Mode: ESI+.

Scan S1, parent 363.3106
89.060 (100), 133.086 (37), 195.123 (28, C8H19O5+), 251.047 (24), 85.101 (21, C6H13+), 159.117 (8, C12H15+), 363.308 (7, precursor), 151.097 (7, C6H15O4+), 107.070 (7, C4H11O3+), 177.112 (6)
What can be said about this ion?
Tentatively 3,6,9,12-Tetraoxatetracosan-1-ol, CCCCCCCCCCCCOCCOCCOCCOCCO or a related isomer (C20H42O5, [M+H]+). Confidence 0.57. RT 11.0 min.
Ranked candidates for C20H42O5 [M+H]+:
- 3,6,9,12-Tetraoxatetracosan-1-ol, CCCCCCCCCCCCOCCOCCOCCOCCO: 0.30
- 2-[2-[2-[2-(3-methylundecoxy)ethoxy]ethoxy]ethoxy]ethanol, CCCCCCCCC(C)CCOCCOCCOCCOCCO: 0.03
- something else: 0.67

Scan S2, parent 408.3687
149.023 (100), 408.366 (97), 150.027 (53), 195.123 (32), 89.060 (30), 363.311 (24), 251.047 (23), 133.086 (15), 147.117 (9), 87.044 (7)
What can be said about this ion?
Losses from the precursor: C2H7N to 363.311. Small ions: 147.117 C11H15+, 133.086 C6H13O3+, 89.060 C4H9O2+, 87.044 C4H7O2+. RT 11.0 min.

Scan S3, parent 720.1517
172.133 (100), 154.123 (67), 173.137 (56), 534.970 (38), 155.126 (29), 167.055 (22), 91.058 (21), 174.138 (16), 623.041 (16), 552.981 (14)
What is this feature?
Small ions: 172.133 C9H18NO2+, 154.123 C9H16NO+. RT 11.0 min.

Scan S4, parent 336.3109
89.060 (100), 151.097 (83, C6H15O4+), 133.086 (31), 85.101 (28, C6H13+), 319.285 (24, C18H39O4+ (loss of NH3)), 107.070 (5, C4H11O3+), 103.075 (3), 257.248 (3), 243.232 (3), 83.086 (3)
Identity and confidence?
[M+NH4]+ of C18H38O4; probably Triethylene Glycol Monododecyl Ether, CCCCCCCCCCCCOCCOCCOCCO or a near isomer. Confidence 0.72. RT 11.0 min.
Ranked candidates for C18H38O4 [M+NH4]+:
- Triethylene Glycol Monododecyl Ether, CCCCCCCCCCCCOCCOCCOCCO: 0.72
- 2-[2-[2-(10-methylundecoxy)ethoxy]ethoxy]ethanol, CC(C)CCCCCCCCCOCCOCCOCCO: 0.06
- 2-[2-[2-(3-methylundecoxy)ethoxy]ethoxy]ethanol, CCCCCCCCC(C)CCOCCOCCOCCO: 0.05
- 2-[2-[2-(9-methylundecoxy)ethoxy]ethoxy]ethanol, CCC(C)CCCCCCCCOCCOCCOCCO: 0.04
- 2-[2-[2-(5-methylundecoxy)ethoxy]ethoxy]ethanol, CCCCCCC(C)CCCCOCCOCCOCCO: 0.03
- something else: 0.10

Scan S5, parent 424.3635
89.060 (100), 133.086 (64), 239.149 (54, C10H23O6+), 85.101 (16, C6H13+), 407.337 (13, C22H47O6+ (loss of NH3)), 177.113 (11), 151.097 (6, C6H15O4+), 195.123 (6, C8H19O5+), 247.149 (6), 250.136 (5)
Annotation?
[M+NH4]+ of C22H46O6; probably Laureth-5, CCCCCCCCCCCCOCCOCCOCCOCCOCCO or a near isomer. Confidence 0.79. RT 11.0 min.
Ranked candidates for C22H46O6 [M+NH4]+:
- Laureth-5, CCCCCCCCCCCCOCCOCCOCCOCCOCCO: 0.79
- something else: 0.21

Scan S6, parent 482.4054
89.060 (100), 133.086 (65), 283.175 (55, C12H27O7+), 177.112 (16), 195.123 (4, C8H19O5+), 239.149 (4), 85.101 (2), 87.044 (2), 107.070 (2)
What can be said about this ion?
Ion C25H56NO7+, likely [M+NH4]+ of C25H52O7; structure open. Confidence 0.89. RT 11.1 min.
Ranked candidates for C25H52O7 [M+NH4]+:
- CCCCCCCCCCCCCOCCOCCOCCOCCOCCOCCO: 0.27
- CCCCCCCCCCCC(C)OCCOCCOCCOCCOCCOCCO (in silico): 0.08
- something else: 0.65

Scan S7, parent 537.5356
282.279 (100, C18H36NO+), 281.295 (31, C18H37N2+), 299.306 (25, C18H39N2O+), 537.536 (8, precursor)
Identity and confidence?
[M+H]+ of C34H68N2O2; probably N-[2-(hexadecanoylamino)ethyl]hexadecanamide, CCCCCCCCCCCCCCCC(=O)NCCNC(=O)CCCCCCCCCCCCCCC or a near isomer. Confidence 0.73. RT 11.1 min.
Ranked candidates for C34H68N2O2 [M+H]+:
- N-[2-(hexadecanoylamino)ethyl]hexadecanamide, CCCCCCCCCCCCCCCC(=O)NCCNC(=O)CCCCCCCCCCCCCCC: 0.73
- 2-hexyl-N-[2-(2-hexyldecanoylamino)ethyl]decanamide, CCCCCCCCC(CCCCCC)C(=O)NCCNC(=O)C(CCCCCC)CCCCCCCC: 0.04
- something else: 0.23

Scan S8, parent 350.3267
151.097 (100, C6H15O4+), 89.060 (69), 133.086 (12), 107.070 (4, C4H11O3+)
What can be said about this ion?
Tentatively 2-[2-(2-tridecoxyethoxy)ethoxy]ethanol, CCCCCCCCCCCCCOCCOCCOCCO or a related isomer (C19H40O4, [M+NH4]+). Confidence 0.50. RT 11.1 min.
Ranked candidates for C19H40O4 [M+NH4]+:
- 2-[2-(2-tridecoxyethoxy)ethoxy]ethanol, CCCCCCCCCCCCCOCCOCCOCCO: 0.50
- 2-[2-(2-tridecan-2-yloxyethoxy)ethoxy]ethanol, CCCCCCCCCCCC(C)OCCOCCOCCO: 0.09
- something else: 0.41

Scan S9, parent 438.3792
89.060 (100), 239.149 (76, C10H23O6+), 133.086 (71), 177.112 (11), 151.097 (7, C6H15O4+), 85.101 (5, C6H13+), 195.123 (5, C8H19O5+), 107.070 (3)
Annotation?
Ion C23H52NO6+, likely [M+NH4]+ of C23H48O6; structure open. Likely class: Organooxygen compounds. Confidence 0.89. RT 11.1 min.
Ranked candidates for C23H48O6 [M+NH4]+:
- 2-[2-[2-[2-(2-tridecoxyethoxy)ethoxy]ethoxy]ethoxy]ethanol, CCCCCCCCCCCCCOCCOCCOCCOCCOCCO: 0.20
- CCCCCCCCCCCC(C)OCCOCCOCCOCCOCCO (in silico): 0.11
- something else: 0.69

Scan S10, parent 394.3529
112.076 (100), 130.086 (79), 89.060 (59), 195.123 (44, C8H19O5+), 133.086 (30), 377.327 (20, C21H45O5+ (loss of NH3)), 84.081 (8), 85.101 (8, C6H13+), 177.112 (6), 107.070 (5, C4H11O3+)
Identity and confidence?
Best ion formula, uncertain: C21H48NO5+. Confidence 0.76. RT 11.2 min.

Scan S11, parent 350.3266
151.097 (100, C6H15O4+), 89.060 (98), 133.086 (22), 85.101 (18, C6H13+), 333.300 (12, C19H41O4+ (loss of NH3)), 107.070 (7, C4H11O3+)
What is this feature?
Tentatively 2-[2-(2-tridecoxyethoxy)ethoxy]ethanol, CCCCCCCCCCCCCOCCOCCOCCO or a related isomer (C19H40O4, [M+NH4]+). Confidence 0.56. RT 11.2 min.
Ranked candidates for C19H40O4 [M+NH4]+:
- 2-[2-(2-tridecoxyethoxy)ethoxy]ethanol, CCCCCCCCCCCCCOCCOCCOCCO: 0.56
- 2-[2-[2-(11-methyldodecoxy)ethoxy]ethoxy]ethanol, CC(C)CCCCCCCCCCOCCOCCOCCO: 0.07
- something else: 0.37

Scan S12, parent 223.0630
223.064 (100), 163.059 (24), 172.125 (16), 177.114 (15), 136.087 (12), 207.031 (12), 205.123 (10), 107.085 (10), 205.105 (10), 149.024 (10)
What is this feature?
Small ions: 136.087 C7H10N3+, 107.085 C8H11+. RT 11.3 min.

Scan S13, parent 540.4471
89.060 (100), 133.086 (83), 327.202 (60, C14H31O8+), 177.112 (20), 239.149 (5, C10H23O6+), 283.175 (5, C12H27O7+), 87.044 (4, C4H7O2+), 221.138 (4), 195.122 (2)
Best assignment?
Tentatively CCCCCCCCCCCCCCOCCOCCOCCOCCOCCOCCOCCO or a related isomer (C28H58O8, [M+NH4]+). Confidence 0.61. RT 11.3 min.
Ranked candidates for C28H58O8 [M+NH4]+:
- CCCCCCCCCCCCCCOCCOCCOCCOCCOCCOCCOCCO: 0.61
- something else: 0.39

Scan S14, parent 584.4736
89.060 (100, C4H9O2+), 133.086 (76, C6H13O3+), 371.228 (36, C16H35O9+), 177.112 (21, C8H17O4+), 87.044 (5, C4H7O2+), 283.176 (4, C12H27O7+), 327.201 (4), 221.139 (2), 584.473 (2, precursor), 107.070 (2)
Annotation?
Tentatively CCCCCCCCCCCCCCOCCOCCOCCOCCOCCOCCOCCOCCO or a related isomer (C30H62O9, [M+NH4]+). Confidence 0.60. RT 11.3 min.
Ranked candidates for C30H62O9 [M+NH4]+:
- CCCCCCCCCCCCCCOCCOCCOCCOCCOCCOCCOCCOCCO: 0.60
- something else: 0.40

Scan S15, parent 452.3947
89.060 (100), 239.149 (89, C10H23O6+), 133.086 (76), 177.112 (11), 151.097 (7, C6H15O4+), 195.123 (5, C8H19O5+), 107.070 (2), 85.101 (2)
Annotation?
[M+NH4]+ of C24H50O6; probably CCCCCCCCCCCCCCOCCOCCOCCOCCOCCO or a near isomer. Confidence 0.75. RT 11.3 min.
Ranked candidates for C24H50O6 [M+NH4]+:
- CCCCCCCCCCCCCCOCCOCCOCCOCCOCCO: 0.75
- something else: 0.25

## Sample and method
Source given for the study: environmental samples
MS platform: Q Exactive
Study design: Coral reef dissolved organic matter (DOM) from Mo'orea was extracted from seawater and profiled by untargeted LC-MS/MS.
Material: seawater DOM (PPL extract)
Setting: coral reef, Mo'orea
Method: Q Exactive LC-MS/MS, PPL extract
Study: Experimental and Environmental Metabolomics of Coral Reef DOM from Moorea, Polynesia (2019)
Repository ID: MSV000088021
